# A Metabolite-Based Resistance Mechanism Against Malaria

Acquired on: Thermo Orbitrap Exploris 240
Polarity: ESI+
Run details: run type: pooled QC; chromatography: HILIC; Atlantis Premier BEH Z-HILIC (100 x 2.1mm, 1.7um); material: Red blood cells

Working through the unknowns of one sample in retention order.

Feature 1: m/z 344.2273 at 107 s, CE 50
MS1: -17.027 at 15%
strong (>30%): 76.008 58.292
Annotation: Tentative composition C14H34NO8+. A better scan would help confirm this. Some main peaks are unassigned, so the spectrum may be mixed.

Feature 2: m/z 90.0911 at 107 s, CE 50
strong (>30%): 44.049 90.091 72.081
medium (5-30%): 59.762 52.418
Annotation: Likely formula C4H11NO ([M+H]+, ion C4H12NO+). Class: Organonitrogen compounds. The spectrum may be mixed.
Peaks: 44.049: C2H6N+ | 72.081: C4H10N+ | 90.091: C4H12NO+ precursor
Possible structures for C4H11NO [M+H]+ (probability): 2-(ethylamino)ethanol, CCNCCO, p=0.27 | Dimethylethanolamine, CN(C)CCO, p=0.25 | 3-(methylamino)propan-1-ol, CNCCCO, p=0.05 | none of these, p=0.43

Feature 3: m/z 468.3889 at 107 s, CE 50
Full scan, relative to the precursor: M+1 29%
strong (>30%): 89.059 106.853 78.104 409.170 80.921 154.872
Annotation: Tentative composition C24H54NO7+. A better scan would help confirm this. Some main peaks are unassigned, so the spectrum may be mixed.

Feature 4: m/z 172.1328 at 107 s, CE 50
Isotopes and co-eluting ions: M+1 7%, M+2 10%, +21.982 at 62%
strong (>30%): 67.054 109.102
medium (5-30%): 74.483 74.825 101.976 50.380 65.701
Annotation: The ion is C9H18NO2+.
Peaks: 67.054: C5H7+ | 109.102: C8H13+

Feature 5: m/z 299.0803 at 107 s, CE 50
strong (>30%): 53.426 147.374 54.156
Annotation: The ion is C11H15N4O4S+. A better scan would help confirm this. Some main peaks are unassigned, so the spectrum may be mixed.

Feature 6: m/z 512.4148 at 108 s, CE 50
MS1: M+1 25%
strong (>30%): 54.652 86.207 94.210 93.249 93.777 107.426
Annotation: The ion is C26H58NO8+. A better scan would help confirm this. Some main peaks are unassigned, so the spectrum may be mixed.

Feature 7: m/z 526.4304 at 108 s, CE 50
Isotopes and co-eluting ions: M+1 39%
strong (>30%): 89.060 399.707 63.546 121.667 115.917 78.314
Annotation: Tentative composition C27H60NO8+. A better scan would help confirm this. Some main peaks are unassigned, so the spectrum may be mixed.

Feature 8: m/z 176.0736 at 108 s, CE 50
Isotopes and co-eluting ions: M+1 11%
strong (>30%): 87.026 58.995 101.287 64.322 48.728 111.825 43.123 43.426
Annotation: The ion is C7H14NO2S+. Some main peaks are unassigned, so the spectrum may be mixed.

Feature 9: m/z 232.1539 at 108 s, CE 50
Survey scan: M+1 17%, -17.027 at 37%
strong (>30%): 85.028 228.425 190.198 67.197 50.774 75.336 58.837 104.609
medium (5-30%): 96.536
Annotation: The ion is C11H22NO4+. A better scan would help confirm this. Some main peaks are unassigned, so the spectrum may be mixed.

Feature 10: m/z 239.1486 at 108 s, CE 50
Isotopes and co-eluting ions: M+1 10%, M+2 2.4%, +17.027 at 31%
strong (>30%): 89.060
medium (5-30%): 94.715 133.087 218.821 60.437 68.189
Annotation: Likely formula C10H22O6 ([M+H]+, ion C10H23O6+).
Peaks: 89.060: C4H9O2+ | 133.087: C6H13O3+
Possible structures for C10H22O6 [M+H]+ (probability): pentaethylene glycol, OCCOCCOCCOCCOCCO, p=0.42 | none of these, p=0.58

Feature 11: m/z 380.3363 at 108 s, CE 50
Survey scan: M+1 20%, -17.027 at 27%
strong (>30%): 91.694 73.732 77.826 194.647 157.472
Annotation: Tentative composition C20H46NO5+. A better scan would help confirm this. Some main peaks are unassigned, so the spectrum may be mixed.

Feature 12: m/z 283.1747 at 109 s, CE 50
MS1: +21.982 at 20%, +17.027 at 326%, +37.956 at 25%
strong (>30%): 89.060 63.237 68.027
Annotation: [M+H]+ of C12H26O7, probably Hexaethylene glycol, OCCOCCOCCOCCOCCOCCO. Class: Organooxygen compounds. A better scan would help confirm this.
Peaks: 89.060: C4H9O2+
Possible structures for C12H26O7 [M+H]+ (probability): Hexaethylene glycol, OCCOCCOCCOCCOCCOCCO, p=0.71 | none of these, p=0.29

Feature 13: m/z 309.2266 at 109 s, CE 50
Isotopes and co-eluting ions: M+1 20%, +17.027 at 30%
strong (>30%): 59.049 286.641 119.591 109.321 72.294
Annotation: The ion is C15H33O6+. A better scan would help confirm this. Some main peaks are unassigned, so the spectrum may be mixed.

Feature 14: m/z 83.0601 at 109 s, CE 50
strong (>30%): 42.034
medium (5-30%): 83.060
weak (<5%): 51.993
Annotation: The ion is C4H7N2+. A better scan would help confirm this.
Peaks: 42.034: C2H4N+ | 83.060: C4H7N2+ precursor

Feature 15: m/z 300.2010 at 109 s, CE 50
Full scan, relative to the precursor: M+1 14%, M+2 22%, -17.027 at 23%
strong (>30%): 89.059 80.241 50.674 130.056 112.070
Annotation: The ion is C12H30NO7+. This ion alone may not settle the call. Some main peaks are unassigned, so the spectrum may be mixed.

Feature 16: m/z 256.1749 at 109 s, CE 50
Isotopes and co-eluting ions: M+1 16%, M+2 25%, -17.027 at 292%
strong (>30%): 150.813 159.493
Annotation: The ion is C10H26NO6+. This ion alone may not settle the call. Some main peaks are unassigned, so the spectrum may be mixed.
